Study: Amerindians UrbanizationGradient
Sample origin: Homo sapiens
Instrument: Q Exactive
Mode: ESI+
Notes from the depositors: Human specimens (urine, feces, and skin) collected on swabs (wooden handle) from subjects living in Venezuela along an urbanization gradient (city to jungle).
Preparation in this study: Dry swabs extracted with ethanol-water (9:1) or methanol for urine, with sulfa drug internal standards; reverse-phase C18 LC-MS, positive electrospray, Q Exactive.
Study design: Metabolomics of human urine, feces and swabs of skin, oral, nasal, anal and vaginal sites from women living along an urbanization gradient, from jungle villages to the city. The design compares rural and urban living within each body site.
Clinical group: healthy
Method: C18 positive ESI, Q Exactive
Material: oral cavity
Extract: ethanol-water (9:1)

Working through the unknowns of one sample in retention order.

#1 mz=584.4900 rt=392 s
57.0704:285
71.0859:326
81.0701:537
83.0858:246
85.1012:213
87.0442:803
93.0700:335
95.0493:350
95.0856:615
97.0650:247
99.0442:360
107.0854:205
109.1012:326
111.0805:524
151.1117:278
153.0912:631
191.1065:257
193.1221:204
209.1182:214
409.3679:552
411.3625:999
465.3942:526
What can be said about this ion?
Best ion formula, uncertain: C34H66NO6+. Estimated probability 0.51.
Peaks:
- 57.0704: C4H9+
- 71.0859: C5H11+
- 81.0701: C6H9+
- 83.0858: C6H11+
- 85.1012: C6H13+
- 87.0442: C4H7O2+
- 93.0700: C7H9+
- 95.0493: C6H7O+
- 95.0856: C7H11+
- 97.0650: C6H9O+
- 99.0442: C5H7O2+
- 107.0854: C8H11+
- 109.1012: C8H13+
- 111.0805: C7H11O+
- 151.1117: C10H15O+
- 153.0912: C9H13O2+
- 191.1065: C12H15O2+
- 193.1221: C12H17O2+
- 209.1182: C12H17O3+
- 409.3679: C26H49O3+
- 465.3942: C29H53O4+

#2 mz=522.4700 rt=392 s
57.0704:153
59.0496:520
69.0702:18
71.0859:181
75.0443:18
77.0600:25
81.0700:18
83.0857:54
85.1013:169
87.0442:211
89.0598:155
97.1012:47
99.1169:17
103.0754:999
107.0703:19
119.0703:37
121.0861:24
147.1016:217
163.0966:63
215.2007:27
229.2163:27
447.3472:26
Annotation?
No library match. No confident formula. Small ions: 147.1016 C7H15O3+, 103.0754 C5H11O2+, 89.0598 C4H9O2+, 87.0442 C4H7O2+, 85.1013 C6H13+, 83.0857 C6H11+, 71.0859 C5H11+, 59.0496 C3H7O+, 57.0704 C4H9+. Often a marker: 89.0598 (polyethylene glycol unit); isomers are possible.

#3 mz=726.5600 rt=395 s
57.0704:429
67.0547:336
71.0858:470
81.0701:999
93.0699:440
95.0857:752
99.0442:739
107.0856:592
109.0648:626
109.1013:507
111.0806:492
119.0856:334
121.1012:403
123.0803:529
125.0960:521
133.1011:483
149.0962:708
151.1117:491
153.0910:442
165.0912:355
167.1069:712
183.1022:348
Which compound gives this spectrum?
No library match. No confident formula. Small ions: 149.0962 C10H13O+, 119.0856 C9H11+, 111.0806 C7H11O+, 109.1013 C8H13+, 107.0856 C8H11+, 99.0442 C5H7O2+, 95.0857 C7H11+, 93.0699 C7H9+, 81.0701 C6H9+, 71.0858 C5H11+, 67.0547 C5H7+, 57.0704 C4H9+.
